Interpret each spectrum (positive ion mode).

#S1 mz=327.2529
67.055 (51) <C5H7+>; 69.070 (40) <C5H9+>; 81.070 (84) <C6H9+>; 83.086 (30) <C6H11+>; 95.085 (100) <C7H11+>; 109.101 (66) <C8H13+>; 119.085 (32) <C9H11+>; 121.101 (44); 123.117 (29) <C9H15+>; 133.101 (39) <C10H13+>; 135.117 (33) <C10H15+>; 161.132 (31) <C12H17+>; 217.195 (74) <C16H25+>; 235.205 (41) <C16H27O+ (loss of C3H8O3)>
Result: A weak lead: MG 16:2, C19H34O4, [M+H]+. Observed at 348 s.

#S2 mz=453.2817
71.049 (1) <C4H7O+>; 74.925 (1); 81.070 (2) <C6H9+>; 95.085 (3) <C7H11+>; 105.070 (1) <C8H9+>; 107.086 (2) <C8H11+>; 109.101 (2) <C8H13+>; 119.085 (2) <C9H11+>; 121.101 (3); 133.101 (2) <C10H13+>; 145.101 (1) <C11H13+>; 393.261 (18) <C21H38NaO5+ (loss of C2H4O2)>; 395.312 (4); 453.282 (100) <precursor>
Result: Tentative composition C23H42NaO7+. Observed at 349 s.

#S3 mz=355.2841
67.055 (56) <C5H7+>; 69.070 (49) <C5H9+>; 81.070 (99) <C6H9+>; 83.086 (45) <C6H11+>; 93.070 (28) <C7H9+>; 95.085 (100) <C7H11+>; 97.101 (38) <C7H13+>; 109.101 (65) <C8H13+>; 121.101 (44); 123.117 (40) <C9H15+>; 133.101 (29) <C10H13+>; 245.226 (65) <C18H29+>; 263.237 (64) <C18H31O+ (loss of C3H8O3)>; 337.273 (37) <C21H37O3+ (loss of H2O)>
Result: Likely formula C21H38O4 ([M+H]+, ion C21H39O4+). Observed at 349 s.

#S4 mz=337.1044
55.055 (26) <C4H7+>; 57.034 (27) <C3H5O+>; 67.055 (63) <C5H7+>; 69.070 (49) <C5H9+>; 81.070 (100) <C6H9+>; 83.086 (43) <C6H11+>; 93.070 (21) <C7H9+>; 95.085 (98) <C7H11+>; 97.101 (28) <C7H13+>; 109.101 (58) <C8H13+>; 121.101 (21); 123.117 (27); 263.237 (20); 337.105 (22) <precursor>
Result: Likely formula C18H18O5 ([M+Na]+, ion C18H18NaO5+). Observed at 350 s.

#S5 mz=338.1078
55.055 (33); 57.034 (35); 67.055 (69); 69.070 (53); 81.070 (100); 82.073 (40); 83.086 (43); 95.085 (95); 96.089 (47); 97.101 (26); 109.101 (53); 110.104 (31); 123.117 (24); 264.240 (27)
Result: Tentative composition C18H18NaO5+. What was isolated is the M+1 isotope of that ion. Observed at 350 s.

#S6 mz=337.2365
55.055 (26) <C4H7+>; 57.034 (27) <C3H5O+>; 67.055 (66) <C5H7+>; 69.070 (48) <C5H9+>; 81.070 (95) <C6H9+>; 83.086 (40) <C6H11+>; 93.070 (24) <C7H9+>; 95.085 (100) <C7H11+>; 97.101 (26) <C7H13+>; 107.085 (19) <C8H11+>; 109.101 (58) <C8H13+>; 121.101 (20); 123.117 (26) <C9H15+>; 263.237 (23) <C18H31O+ (loss of H3NaO3)>
Result: Tentative composition C18H34NaO4+. Observed at 351 s.

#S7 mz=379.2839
67.055 (23) <C5H7+>; 81.070 (31) <C6H9+>; 93.070 (29) <C7H9+>; 95.085 (33) <C7H11+>; 107.085 (24) <C8H11+>; 119.085 (32) <C9H11+>; 121.101 (45); 133.101 (33) <C10H13+>; 147.117 (22) <C11H15+>; 161.132 (28) <C12H17+>; 175.148 (30) <C13H19+>; 269.226 (31) <C20H29+>; 287.237 (100) <C20H31O+ (loss of C3H8O3)>; 379.285 (65) <precursor>
Result: Likely formula C23H38O4 ([M+H]+, ion C23H39O4+). Observed at 352 s.

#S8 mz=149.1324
67.055 (10) <C5H7+ (loss of C6H10)>; 69.070 (8) <C5H9+ (loss of C6H8)>; 79.054 (22) <C6H7+ (loss of C5H10)>; 81.070 (31) <C6H9+ (loss of C5H8)>; 91.054 (9) <C7H7+ (loss of C4H10)>; 93.070 (53) <C7H9+ (loss of C4H8)>; 95.049 (5); 105.033 (100); 105.070 (5) <C8H9+ (loss of C3H8)>; 107.085 (40) <C8H11+ (loss of C3H6)>; 121.028 (10); 121.065 (6); 121.101 (22); 149.132 (74) <precursor>
Result: Ion formula C11H17+; adduct and structure open. Observed at 358 s.

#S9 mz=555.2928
57.070 (18) <C4H9+>; 69.070 (5) <C5H9+>; 71.086 (15) <C5H11+>; 81.070 (10) <C6H9+>; 83.086 (8) <C6H11+>; 85.101 (12) <C6H13+>; 95.085 (17) <C7H11+>; 98.984 (30) <H4O4P+>; 109.028 (5) <C6H5O2+>; 109.101 (10) <C8H13+>; 155.010 (100) <C3H8O5P+>; 239.237 (6) <C16H31O+>; 313.273 (56) <C19H37O3+>; 317.063 (5) <C9H18O10P+>
Result: Likely the lipid LPI 16:0 (C25H49O12P, [M+H-H2O]+). Observed at 359 s.

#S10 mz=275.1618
79.054 (5) <C6H7+>; 81.070 (8) <C6H9+>; 91.054 (7) <C7H7+>; 93.070 (6) <C7H9+>; 95.086 (7) <C7H11+>; 105.070 (12) <C8H9+>; 119.086 (9) <C9H11+>; 121.101 (6); 131.085 (6) <C10H11+>; 133.101 (13) <C10H13+>; 145.101 (10) <C11H13+>; 147.117 (13) <C11H15+>; 159.117 (5) <C12H15+>; 275.162 (100) <precursor>
Result: Tentative composition C15H24NaO3+. Observed at 360 s.

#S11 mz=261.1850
81.070 (60) <C6H9+>; 93.070 (70) <C7H9+>; 95.085 (61) <C7H11+>; 107.085 (62) <C8H11+>; 121.101 (63); 133.101 (38) <C10H13+>; 135.117 (62) <C10H15+>; 145.101 (43) <C11H13+>; 149.133 (59) <C11H17+>; 159.117 (38) <C12H15+>; 163.148 (52) <C12H19+ (loss of C5H6O2)>; 187.148 (82) <C14H19+ (loss of C3H6O2)>; 243.211 (100); 261.185 (53) <precursor>
Result: Ion formula C17H25O2+; adduct and structure open. Observed at 361 s.

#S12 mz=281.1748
81.070 (7) <C6H9+>; 95.085 (5) <C7H11+>; 107.085 (14) <C8H11+>; 111.044 (10) <C6H7O2+>; 125.060 (5) <C7H9O2+>; 133.065 (32) <C9H9O+>; 137.060 (100) <C8H9O2+>; 175.148 (6) <C13H19+>; 185.133 (8) <C14H17+ (loss of C2H8O4)>; 203.143 (12) <C14H19O+ (loss of C2H6O3)>; 213.128 (8) <C15H17O+ (loss of CH8O3)>; 221.154 (7) <C14H21O2+ (loss of C2H4O2)>; 249.148 (35) <C15H21O3+ (loss of CH4O)>; 267.159 (32) <C15H23O4+ (loss of CH2)>
Result: Likely formula C16H24O4 ([M+H]+, ion C16H25O4+). Observed at 367 s.

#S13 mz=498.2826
57.070 (14) <C4H9+>; 60.045 (8) <C2H6NO+>; 71.086 (12) <C5H11+>; 81.070 (6) <C6H9+>; 85.101 (8) <C6H13+>; 88.039 (52) <C3H6NO2+>; 95.086 (9) <C7H11+>; 98.984 (7) <H4O4P+>; 106.050 (29) <C3H8NO3+>; 155.010 (29) <C3H8O5P+>; 239.239 (6); 313.274 (100) <C19H37O3+>; 326.269 (8) <C19H36NO3+>; 393.241 (12) <C19H38O6P+>
Result: A weak lead: LPS 16:0, C22H44NO9P, [M+H]+. Observed at 367 s.

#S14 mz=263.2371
67.055 (63) <C5H7+>; 81.070 (94) <C6H9+>; 93.070 (30) <C7H9+>; 95.086 (95) <C7H11+>; 107.086 (24) <C8H11+>; 109.101 (59) <C8H13+>; 119.086 (25) <C9H11+>; 121.101 (31); 123.117 (34) <C9H15+>; 133.101 (33) <C10H13+>; 135.117 (27) <C10H15+>; 161.133 (24) <C12H17+>; 245.226 (58) <C18H29+ (loss of H2O)>; 263.237 (100) <precursor>
Result: Ion formula C18H31O+; adduct and structure open. Observed at 372 s.

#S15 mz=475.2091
81.070 (8) <C6H9+>; 95.086 (8) <C7H11+>; 109.101 (7) <C8H13+>; 121.101 (10); 135.117 (7) <C10H15+>; 145.101 (5) <C11H13+>; 147.117 (5) <C11H15+>; 151.039 (8) <C8H7O3+>; 173.133 (15) <C13H17+>; 189.088 (33) <C10H14NaO2+>; 211.097 (7) <C11H15O4+>; 233.078 (11) <C11H14NaO4+>; 265.119 (6) <C16H18NaO2+>; 475.209 (100) <precursor>
Result: Tentative composition C27H32NaO6+. This ion alone may not settle the call. Observed at 374 s.

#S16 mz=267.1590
67.055 (27) <C5H7+>; 71.086 (26) <C5H11+>; 81.070 (25) <C6H9+>; 95.086 (61) <C7H11+>; 98.984 (100); 107.086 (32) <C8H11+>; 137.060 (70) <C8H9O2+>; 151.111 (30) <C10H15O+>; 155.086 (26) <C12H11+>; 169.102 (25) <C13H13+ (loss of C2H10O4)>; 183.117 (50) <C14H15+ (loss of CH8O4)>; 197.132 (38); 225.164 (29); 249.148 (28) <C15H21O3+ (loss of H2O)>
Result: Likely formula C15H22O4 ([M+H]+, ion C15H23O4+). Observed at 376 s.

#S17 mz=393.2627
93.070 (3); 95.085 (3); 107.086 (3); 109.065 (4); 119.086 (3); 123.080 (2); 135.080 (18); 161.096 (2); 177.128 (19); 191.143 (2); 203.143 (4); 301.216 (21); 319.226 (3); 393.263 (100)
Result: Formula candidates: C23H37O5+, score 0.69. Assuming C23H37O5+: peaks explained: 319.226 C20H31O3+, 301.216 C20H29O2+, 203.143 C14H19O+, 191.143 C13H19O+, 177.128 C12H17O+, 161.096 C11H13O+, 135.080 C9H11O+, 123.080 C8H11O+, 119.086 C9H11+, 109.065 C7H9O+, 107.086 C8H11+, 95.085 C7H11+, 93.070 C7H9+. Observed at 379 s.

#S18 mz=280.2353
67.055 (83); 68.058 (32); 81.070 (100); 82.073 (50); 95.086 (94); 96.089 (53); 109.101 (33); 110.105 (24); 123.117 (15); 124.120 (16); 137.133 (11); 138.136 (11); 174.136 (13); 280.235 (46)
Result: Ion formula C18H31O2+; adduct and structure open. Likely class: Fatty Acyls. What was isolated is the M+1 isotope of that ion. Observed at 381 s.

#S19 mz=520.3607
174.148 (2); 417.298 (23) <C24H42NaO4+>; 433.292 (100) <C24H42NaO5+ (loss of C4H9NO)>; 520.361 (28) <precursor>
Result: Tentative composition C28H51NNaO6+. This scan alone may not settle the call. Observed at 382 s.

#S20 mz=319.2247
57.070 (5) <C4H9+>; 81.070 (11) <C6H9+>; 89.060 (9); 93.070 (5) <C7H9+>; 95.086 (8) <C7H11+>; 105.070 (5) <C8H9+>; 107.085 (5) <C8H11+>; 109.101 (6) <C8H13+>; 133.101 (7) <C10H13+>; 135.080 (12) <C9H11O+>; 175.148 (6) <C13H19+>; 177.127 (6) <C12H17O+>; 301.215 (22); 319.225 (100) <precursor>
Result: Likely formula C18H32O3 ([M+Na]+, ion C18H32NaO3+). This scan alone may not settle the call. Observed at 382 s.

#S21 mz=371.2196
67.055 (13) <C5H7+>; 69.070 (6) <C5H9+>; 79.054 (6) <C6H7+>; 81.070 (17) <C6H9+>; 93.070 (8) <C7H9+>; 95.086 (12) <C7H11+>; 107.086 (10) <C8H11+>; 109.101 (16) <C8H13+>; 119.085 (6) <C9H11+>; 121.101 (7); 135.116 (9) <C10H15+>; 279.232 (10) <C18H31O2+ (loss of C3HNaO2)>; 353.271 (7); 371.219 (100) <precursor>
Result: Tentative composition C21H32NaO4+. This scan alone may not settle the call. Observed at 384 s.

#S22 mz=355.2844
67.055 (60) <C5H7+>; 69.070 (37) <C5H9+>; 81.070 (100) <C6H9+>; 83.086 (39) <C6H11+>; 95.086 (97) <C7H11+>; 109.101 (69) <C8H13+>; 121.101 (53); 123.117 (41) <C9H15+>; 135.117 (38) <C10H15+>; 149.133 (35) <C11H17+>; 161.133 (37) <C12H17+>; 245.227 (88) <C18H29+>; 263.237 (84) <C18H31O+ (loss of C3H8O3)>; 337.274 (44) <C21H37O3+ (loss of H2O)>
Result: Likely formula C21H38O4 ([M+H]+, ion C21H39O4+). Observed at 387 s.

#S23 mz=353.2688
57.034 (45) <C3H5O+>; 67.055 (59) <C5H7+>; 69.070 (84) <C5H9+>; 81.070 (88) <C6H9+>; 83.086 (62) <C6H11+>; 93.070 (52) <C7H9+>; 95.086 (91) <C7H11+>; 107.086 (51) <C8H11+>; 109.101 (55) <C8H13+>; 121.101 (55); 135.117 (56) <C10H15+>; 153.127 (100) <C10H17O+>; 183.138 (64) <C11H19O2+>; 353.269 (62) <precursor>
Result: A weak lead: MG 18:2;O, C21H38O5, [M+H-H2O]+. Observed at 388 s.

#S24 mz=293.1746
57.070 (7) <C4H9+>; 67.055 (15) <C5H7+>; 81.070 (22) <C6H9+>; 93.070 (4) <C7H9+>; 95.086 (20) <C7H11+>; 107.085 (4) <C8H11+>; 109.101 (8) <C8H13+>; 123.117 (5) <C9H15+>; 137.132 (5) <C10H17+>; 151.112 (4) <C10H15O+>; 181.049 (7) <C9H9O4+>; 209.117 (10) <C12H17O3+ (loss of C5H8O)>; 237.112 (21) <C13H17O4+ (loss of C4H8)>; 293.175 (100) <precursor>
Result: Likely formula C17H24O4 ([M+H]+, ion C17H25O4+). This scan alone may not settle the call. Observed at 393 s.

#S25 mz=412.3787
57.070 (4) <C4H9+>; 62.061 (15) <C2H8NO+>; 69.070 (4) <C5H9+>; 81.070 (5) <C6H9+>; 83.086 (3); 84.081 (4) <C5H10N+>; 85.065 (9) <C5H9O+>; 102.091 (19) <C5H12NO+>; 123.117 (5) <C9H15+>; 255.232 (55) <C16H31O2+>; 272.259 (11) <C16H34NO2+>; 312.253 (4) <C18H34NO3+>; 312.290 (79) <C19H38NO2+>; 412.378 (100) <precursor>
Result: Likely formula C25H49NO3 ([M+H]+, ion C25H50NO3+). Likely class: Fatty Acyls. Observed at 394 s.
Structure candidates for C25H49NO3 [M+H]+, most likely first: CCCCCCCCCCCCCC(=O)OCCN1C(C)(C)CC(O)CC1(C)C (in silico) (0.18); other (0.82)

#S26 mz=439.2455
81.070 (9) <C6H9+>; 95.085 (11) <C7H11+>; 109.101 (7) <C8H13+>; 119.085 (5) <C9H11+>; 121.101 (5); 126.091 (5); 133.101 (5) <C10H13+>; 135.117 (8) <C10H15+>; 138.091 (7); 145.101 (5) <C11H13+>; 187.036 (5) <C9H8NaO3+>; 187.146 (5); 275.198 (29) <C16H28NaO2+>; 439.243 (100) <precursor>
Result: Tentative composition C25H36NaO5+. Observed at 399 s.

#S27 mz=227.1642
67.055 (67) <C5H7+>; 79.054 (26) <C6H7+>; 81.070 (100) <C6H9+>; 90.977 (89); 93.070 (72) <C7H9+>; 95.086 (30) <C7H11+>; 107.085 (33) <C8H11+>; 121.101 (26); 133.101 (21) <C10H13+ (loss of C3H10O3)>; 135.117 (28) <C10H15+ (loss of C3H8O3)>; 149.132 (76) <C11H17+ (loss of C2H6O3)>; 159.117 (40) <C12H15+ (loss of CH8O3)>; 195.138 (21) <C12H19O2+ (loss of CH4O)>; 199.112 (65)
Result: Likely formula C13H22O3 ([M+H]+, ion C13H23O3+). Observed at 401 s.
Structure candidates for C13H22O3 [M+H]+, most likely first: methyl 7-(2-oxocyclopentyl)heptanoate, COC(=O)CCCCCCC1CCCC1=O (0.10); Methyl dihydrojasmonate, CCCCCC1C(=O)CCC1CC(=O)OC (0.03); other (0.87)

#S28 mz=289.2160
90.977 (41); 91.054 (26) <C7H7+>; 93.070 (20) <C7H9+>; 95.086 (19) <C7H11+>; 105.070 (36) <C8H9+>; 119.086 (28) <C9H11+>; 131.085 (20) <C10H11+>; 133.101 (37) <C10H13+>; 145.102 (23) <C11H13+>; 147.117 (27) <C11H15+>; 159.117 (23) <C12H15+>; 173.132 (26) <C13H17+>; 257.189 (19) <C18H25O+ (loss of CH4O)>; 289.216 (100) <precursor>
Result: Ion formula C19H29O2+; adduct and structure open. Observed at 403 s.

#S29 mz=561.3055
163.039 (53) <C9H7O3+>; 181.050 (28) <C9H9O4+>; 217.085 (25) <C13H13O3+>; 219.102 (100) <C13H15O3+>; 237.112 (9) <C13H17O4+>; 285.111 (8); 285.149 (7) <C18H21O3+>; 287.127 (35) <C17H19O4+>; 305.140 (10); 361.165 (9) <C20H25O6+>; 379.177 (11); 451.248 (19) <C28H35O5+>; 525.284 (19) <C31H41O7+ (loss of 2 H2O)>; 543.294 (20) <C31H43O8+ (loss of H2O)>
Result: Tentative composition C31H45O9+. Observed at 404 s.

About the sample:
Source given for the study: environmental samples
MS platform: Q Exactive
Sample: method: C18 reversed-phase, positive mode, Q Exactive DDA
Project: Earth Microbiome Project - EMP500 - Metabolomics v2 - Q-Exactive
